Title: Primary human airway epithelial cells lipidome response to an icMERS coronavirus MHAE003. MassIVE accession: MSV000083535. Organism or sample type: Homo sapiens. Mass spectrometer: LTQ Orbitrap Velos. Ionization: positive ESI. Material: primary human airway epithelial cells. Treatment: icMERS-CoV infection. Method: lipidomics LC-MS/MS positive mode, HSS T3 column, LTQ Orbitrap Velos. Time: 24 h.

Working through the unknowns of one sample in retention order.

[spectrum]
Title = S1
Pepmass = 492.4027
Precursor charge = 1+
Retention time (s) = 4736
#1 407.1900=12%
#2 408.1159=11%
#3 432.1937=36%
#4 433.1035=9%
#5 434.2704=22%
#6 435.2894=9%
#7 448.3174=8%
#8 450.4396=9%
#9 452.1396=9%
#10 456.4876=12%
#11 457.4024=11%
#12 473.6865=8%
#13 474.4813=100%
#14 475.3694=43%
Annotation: Ion formula probably C30H54NO4+. Some main peaks are unassigned, so the spectrum may be mixed.

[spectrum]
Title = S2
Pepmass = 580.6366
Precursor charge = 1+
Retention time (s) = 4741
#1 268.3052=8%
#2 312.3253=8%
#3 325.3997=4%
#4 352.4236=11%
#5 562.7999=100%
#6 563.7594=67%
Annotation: Ion formula probably C39H82NO+.

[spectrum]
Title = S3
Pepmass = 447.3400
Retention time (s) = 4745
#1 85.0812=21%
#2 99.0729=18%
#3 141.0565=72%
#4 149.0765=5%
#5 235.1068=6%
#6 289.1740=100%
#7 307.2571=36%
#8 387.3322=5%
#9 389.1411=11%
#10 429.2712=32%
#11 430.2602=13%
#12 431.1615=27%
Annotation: Candidate ion formulas, none certain: C23H47N2O6+ (44% of fragment height).

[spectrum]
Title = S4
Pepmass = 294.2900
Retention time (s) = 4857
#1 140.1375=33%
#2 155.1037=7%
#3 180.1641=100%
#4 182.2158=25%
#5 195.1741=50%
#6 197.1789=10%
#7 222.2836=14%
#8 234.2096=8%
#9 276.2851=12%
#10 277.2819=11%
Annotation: The ion is C18H36N3+. This scan alone may not settle the call. Some main peaks are unassigned, so the spectrum may be mixed.

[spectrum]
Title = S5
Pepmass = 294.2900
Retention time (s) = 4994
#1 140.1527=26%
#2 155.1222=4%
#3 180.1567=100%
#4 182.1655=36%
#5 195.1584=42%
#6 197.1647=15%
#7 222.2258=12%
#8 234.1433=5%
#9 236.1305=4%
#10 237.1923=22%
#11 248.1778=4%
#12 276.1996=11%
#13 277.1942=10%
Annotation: The ion is C18H36N3+. This scan alone may not settle the call. Some main peaks are unassigned, so the spectrum may be mixed.

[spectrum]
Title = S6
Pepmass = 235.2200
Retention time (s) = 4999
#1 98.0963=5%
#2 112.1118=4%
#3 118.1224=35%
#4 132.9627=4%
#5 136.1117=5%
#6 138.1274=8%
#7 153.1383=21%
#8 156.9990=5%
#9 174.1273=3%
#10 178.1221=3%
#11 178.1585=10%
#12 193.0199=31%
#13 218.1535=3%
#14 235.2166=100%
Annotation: Unknown.

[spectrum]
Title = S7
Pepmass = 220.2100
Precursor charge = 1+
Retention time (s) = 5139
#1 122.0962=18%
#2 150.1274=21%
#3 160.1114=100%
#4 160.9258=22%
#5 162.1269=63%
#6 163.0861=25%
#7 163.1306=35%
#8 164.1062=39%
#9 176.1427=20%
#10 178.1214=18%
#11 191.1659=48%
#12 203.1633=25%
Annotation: Unknown.

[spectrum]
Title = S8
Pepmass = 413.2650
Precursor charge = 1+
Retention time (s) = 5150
#1 301.1386=100% = C16H22NaO4+ (C8H16 lost)
#2 302.0742=5%
#3 328.0188=7%
#4 353.3730=10%
#5 355.1274=11%
#6 371.2376=4%
#7 395.3616=20%
#8 396.3554=9%
Annotation: Ion formula probably C24H38NaO4+. Class: Benzene and substituted derivatives. (p = 0.68).
Structure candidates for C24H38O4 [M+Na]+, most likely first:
  Diisooctyl phthalate, CC(C)CCCCCOC(=O)c1ccccc1C(=O)OCCCCCC(C)C, p=7%
  Dioctyl Phthalate, CCCCCCCCOC(=O)c1ccccc1C(=O)OCCCCCCCC, p=4%
  not listed, p=89%

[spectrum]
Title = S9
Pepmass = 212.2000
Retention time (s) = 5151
#1 100.1117=13% = C6H14N+ (C7H12O lost)
#2 108.0803=4% = C7H10N+ (C6H16O lost)
#3 110.0959=3% = C7H12N+ (C6H14O lost)
#4 113.1070=6%
#5 114.0910=4% = C6H12NO+ (C7H14 lost)
#6 126.0910=6% = C7H12NO+ (C6H14 lost)
#7 140.1428=13% = C9H18N+ (C4H8O lost)
#8 152.1064=3%
#9 153.1380=11%
#10 154.1221=13% = C9H16NO+ (C4H10 lost)
#11 155.1535=7%
#12 170.1170=6%
#13 194.1531=4%
#14 212.1993=100% = precursor
Annotation: Ion formula probably C13H26NO+. (p = 0.56)

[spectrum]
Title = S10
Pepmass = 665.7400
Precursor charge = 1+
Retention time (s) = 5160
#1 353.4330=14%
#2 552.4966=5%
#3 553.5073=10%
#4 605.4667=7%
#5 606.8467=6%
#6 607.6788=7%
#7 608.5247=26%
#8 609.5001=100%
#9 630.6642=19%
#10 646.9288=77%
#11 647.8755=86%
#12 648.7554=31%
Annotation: Reads as inorganic or metal-containing ion. (p = 0.65)

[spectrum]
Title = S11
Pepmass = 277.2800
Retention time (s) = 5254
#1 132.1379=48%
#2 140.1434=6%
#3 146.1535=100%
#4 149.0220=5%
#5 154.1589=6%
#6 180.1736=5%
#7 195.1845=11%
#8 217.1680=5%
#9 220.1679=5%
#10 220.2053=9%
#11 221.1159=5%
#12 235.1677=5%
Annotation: Unknown.

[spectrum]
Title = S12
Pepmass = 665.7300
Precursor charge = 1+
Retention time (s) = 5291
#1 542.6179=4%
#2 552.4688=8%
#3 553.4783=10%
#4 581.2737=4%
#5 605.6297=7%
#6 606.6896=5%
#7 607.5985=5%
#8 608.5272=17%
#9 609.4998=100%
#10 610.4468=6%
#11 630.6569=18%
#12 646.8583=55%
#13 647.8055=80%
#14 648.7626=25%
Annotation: Reads as inorganic or metal-containing ion. (p = 0.80)

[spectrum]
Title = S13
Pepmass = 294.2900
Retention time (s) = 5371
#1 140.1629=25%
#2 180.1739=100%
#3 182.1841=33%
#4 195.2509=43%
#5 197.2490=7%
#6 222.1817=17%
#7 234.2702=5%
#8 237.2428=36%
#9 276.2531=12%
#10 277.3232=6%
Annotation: The ion is C18H36N3+. This scan alone may not settle the call.

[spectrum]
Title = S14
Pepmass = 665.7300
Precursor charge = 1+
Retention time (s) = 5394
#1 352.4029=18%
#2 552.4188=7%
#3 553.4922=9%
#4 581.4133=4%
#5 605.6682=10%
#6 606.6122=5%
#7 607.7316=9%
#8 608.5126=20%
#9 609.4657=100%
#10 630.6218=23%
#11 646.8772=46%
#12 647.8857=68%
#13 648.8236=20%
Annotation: Reads as inorganic or metal-containing ion. (p = 0.65)

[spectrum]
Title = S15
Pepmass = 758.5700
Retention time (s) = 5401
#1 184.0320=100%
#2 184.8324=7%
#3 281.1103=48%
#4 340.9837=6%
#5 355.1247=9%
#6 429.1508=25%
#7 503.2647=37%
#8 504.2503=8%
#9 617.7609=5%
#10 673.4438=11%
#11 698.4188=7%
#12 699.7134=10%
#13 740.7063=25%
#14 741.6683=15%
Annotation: Ion formula probably C42H81NO8P+. This scan alone may not settle the call.
